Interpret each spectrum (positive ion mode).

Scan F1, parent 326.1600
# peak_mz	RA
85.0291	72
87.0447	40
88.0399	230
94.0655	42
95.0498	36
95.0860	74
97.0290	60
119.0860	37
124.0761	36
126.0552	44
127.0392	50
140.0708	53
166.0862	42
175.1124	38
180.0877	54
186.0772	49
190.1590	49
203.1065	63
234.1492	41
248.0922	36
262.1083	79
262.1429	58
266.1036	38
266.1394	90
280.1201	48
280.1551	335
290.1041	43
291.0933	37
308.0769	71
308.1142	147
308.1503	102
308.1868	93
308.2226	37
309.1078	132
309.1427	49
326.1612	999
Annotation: C16H24NO6+; most likely C16H23NO6 as [M+H]+. No structure assigned. Class: Carboxylic acids and derivatives. Confidence 0.85. RT 0.7 min.
Annotated peaks: 85.0291 C4H5O2+; 87.0447 C4H7O2+; 88.0399 C3H6NO2+; 94.0655 C6H8N+; 95.0498 C6H7O+; 95.0860 C7H11+; 97.0290 C5H5O2+; 119.0860 C9H11+; 124.0761 C7H10NO+; 126.0552 C6H8NO2+; 127.0392 C6H7O3+; 140.0708 C7H10NO2+; 166.0862 C9H12NO2+; 175.1124 C12H15O+; 180.0877 C6H14NO5+; 186.0772 C8H12NO4+; 190.1590 C13H20N+; 203.1065 C13H15O2+; 234.1492 C14H20NO2+; 248.0922 C13H14NO4+; 262.1083 C14H16NO4+; 266.1036 C13H16NO5+; 266.1394 C14H20NO4+; 280.1551 C15H22NO4+; 308.1503 C16H22NO5+; 326.1612 precursor

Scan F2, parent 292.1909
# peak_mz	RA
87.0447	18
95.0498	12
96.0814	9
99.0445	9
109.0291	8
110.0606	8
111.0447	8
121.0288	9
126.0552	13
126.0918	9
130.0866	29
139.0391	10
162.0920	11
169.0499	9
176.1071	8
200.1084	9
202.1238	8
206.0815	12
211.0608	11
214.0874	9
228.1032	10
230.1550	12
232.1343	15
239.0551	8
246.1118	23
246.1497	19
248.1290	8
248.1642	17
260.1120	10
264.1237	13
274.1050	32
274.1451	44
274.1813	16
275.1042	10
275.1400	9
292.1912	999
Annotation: The ion is C17H26NO3+. This scan alone may not settle the call. Confidence 0.97. RT 0.7 min.
Annotated peaks: 87.0447 C4H7O2+; 95.0498 C6H7O+; 96.0814 C6H10N+; 99.0445 C5H7O2+; 109.0291 C6H5O2+; 110.0606 C6H8NO+; 111.0447 C6H7O2+; 121.0288 C7H5O2+; 126.0552 C6H8NO2+; 126.0918 C7H12NO+; 130.0866 C6H12NO2+; 139.0391 C7H7O3+; 162.0920 C10H12NO+; 176.1071 C11H14NO+; 202.1238 C13H16NO+; 206.0815 C11H12NO3+; 230.1550 C15H20NO+; 232.1343 C14H18NO2+; 246.1497 C15H20NO2+; 248.1290 C14H18NO3+; 274.1813 C17H24NO2+; 292.1912 precursor

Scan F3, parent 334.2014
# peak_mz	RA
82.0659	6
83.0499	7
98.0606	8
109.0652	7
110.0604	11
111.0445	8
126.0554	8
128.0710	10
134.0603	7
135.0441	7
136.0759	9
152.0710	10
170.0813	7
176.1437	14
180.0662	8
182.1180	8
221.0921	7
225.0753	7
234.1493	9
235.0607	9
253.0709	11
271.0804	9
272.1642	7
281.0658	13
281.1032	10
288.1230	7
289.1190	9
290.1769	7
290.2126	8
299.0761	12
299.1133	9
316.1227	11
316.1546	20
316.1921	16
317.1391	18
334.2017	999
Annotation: C19H28NO4+; most likely C19H27NO4 as [M+H]+. No structure assigned. This scan alone may not settle the call. Confidence 0.71. RT 0.7 min.
Annotated peaks: 82.0659 C5H8N+; 83.0499 C5H7O+; 98.0606 C5H8NO+; 109.0652 C7H9O+; 110.0604 C6H8NO+; 111.0445 C6H7O2+; 126.0554 C6H8NO2+; 128.0710 C6H10NO2+; 134.0603 C8H8NO+; 135.0441 C8H7O2+; 136.0759 C8H10NO+; 152.0710 C8H10NO2+; 170.0813 C8H12NO3+; 176.1437 C12H18N+; 180.0662 C9H10NO3+; 182.1180 C10H16NO2+; 234.1493 C14H20NO2+; 290.1769 C17H24NO3+; 290.2126 C18H28NO2+; 316.1921 C19H26NO3+; 334.2017 precursor

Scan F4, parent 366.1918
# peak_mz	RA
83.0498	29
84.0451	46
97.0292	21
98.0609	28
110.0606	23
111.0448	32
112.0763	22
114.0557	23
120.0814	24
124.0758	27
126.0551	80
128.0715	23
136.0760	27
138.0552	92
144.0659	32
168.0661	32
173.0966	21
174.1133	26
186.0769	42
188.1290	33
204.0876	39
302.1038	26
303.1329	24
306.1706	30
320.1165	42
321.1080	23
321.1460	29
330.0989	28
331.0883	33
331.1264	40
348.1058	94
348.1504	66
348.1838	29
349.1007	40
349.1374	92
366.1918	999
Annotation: Neutral losses: C2H4O2 to 306.1706. Small ions: 174.1133 C8H16NO3+, 168.0661 C8H10NO3+, 144.0659 C6H10NO3+, 138.0552 C7H8NO2+, 136.0760 C8H10NO+, 126.0551 C6H8NO2+, 124.0758 C7H10NO+, 120.0814 C8H10N+, 114.0557 C5H8NO2+, 112.0763 C6H10NO+, 111.0448 C6H7O2+, 110.0606 C6H8NO+, 84.0451 C4H6NO+, 83.0498 C5H7O+. Possible markers: 136.0760 (tyrosine immonium), 120.0814 (phenylalanine immonium), 84.0451 (glutamate or glutamine fragment). No formula scored well. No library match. RT 0.7 min.

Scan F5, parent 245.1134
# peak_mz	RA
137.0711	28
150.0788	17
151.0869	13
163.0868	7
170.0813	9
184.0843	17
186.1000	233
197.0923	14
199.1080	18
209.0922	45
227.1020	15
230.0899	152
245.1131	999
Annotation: [M+H]+ of C10H16N2O5, probably Palythine, COC1=C(NCC(=O)O)CC(O)(CO)CC1=N. Class: Carboxylic acids and derivatives. Confidence 0.79. RT 0.7 min.
Chance of each structure for C10H16N2O5 [M+H]+: 0.79 Palythine, COC1=C(NCC(=O)O)CC(O)(CO)CC1=N; 0.21 other
Annotated peaks: 137.0711 C7H9N2O+; 151.0869 C8H11N2O+; 197.0923 C9H13N2O3+; 199.1080 C9H15N2O3+; 209.0922 C10H13N2O3+; 230.0899 C9H14N2O5+•; 245.1131 precursor

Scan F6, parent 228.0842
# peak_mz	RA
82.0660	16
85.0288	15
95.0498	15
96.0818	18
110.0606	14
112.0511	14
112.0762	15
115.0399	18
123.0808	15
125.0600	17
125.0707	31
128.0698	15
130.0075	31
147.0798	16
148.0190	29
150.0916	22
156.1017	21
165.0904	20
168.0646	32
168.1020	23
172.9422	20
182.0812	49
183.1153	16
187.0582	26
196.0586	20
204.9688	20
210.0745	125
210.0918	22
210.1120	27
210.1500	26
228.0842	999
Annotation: Ion formula probably C8H15NNaO5+. RT 0.8 min.

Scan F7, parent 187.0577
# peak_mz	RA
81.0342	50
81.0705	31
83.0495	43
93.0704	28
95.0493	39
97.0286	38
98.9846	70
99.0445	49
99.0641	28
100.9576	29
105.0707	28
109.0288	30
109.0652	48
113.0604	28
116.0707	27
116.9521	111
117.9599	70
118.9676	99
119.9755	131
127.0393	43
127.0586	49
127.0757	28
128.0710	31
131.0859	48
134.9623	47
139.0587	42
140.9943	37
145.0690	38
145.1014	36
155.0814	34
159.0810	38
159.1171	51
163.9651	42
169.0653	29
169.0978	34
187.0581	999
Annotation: C6H12NaO5+; most likely C6H12O5 as [M+Na]+. No structure assigned. RT 0.8 min.

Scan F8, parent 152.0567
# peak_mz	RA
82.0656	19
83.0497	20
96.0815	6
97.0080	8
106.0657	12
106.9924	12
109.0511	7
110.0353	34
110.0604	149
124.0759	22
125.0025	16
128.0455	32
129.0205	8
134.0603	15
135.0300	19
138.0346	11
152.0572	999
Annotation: The ion is C5H6N5O+. RT 0.8 min.

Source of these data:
MS platform: Q Exactive
Preparation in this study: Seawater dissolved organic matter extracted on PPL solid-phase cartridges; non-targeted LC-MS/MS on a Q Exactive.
Run type: pooled QC
Data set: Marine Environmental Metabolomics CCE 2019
